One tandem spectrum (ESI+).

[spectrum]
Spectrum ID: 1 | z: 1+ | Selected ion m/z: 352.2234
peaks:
81.0700 2 (C6H9+);
85.0284 4 (C4H5O2+);
93.0699 1 (C7H9+);
95.0857 1 (C7H11+);
105.0699 2 (C8H9+);
114.0661 32 (C4H8N3O+);
119.0853 2 (C9H11+);
196.1444 4 (C10H18N3O+);
212.1027 2 (C9H14N3O3+);
334.2108 3 (C18H28N3O3+);
352.2228 100 (C18H30N3O4+ precursor)
Call: Tentative composition C18H30N3O4+. This scan alone may not settle the call. Confidence 0.64. Retention 3.5 min.

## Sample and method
Species: Homo sapiens
Mass spectrometer: Q Exactive
Sample: method: C18 RP-UHPLC, positive mode, Q Exactive; material: urine; clinical group: no diabetes, overweight
Data set: IIN - Seed Urine Data
Tags: Urine, Diabetes, Human
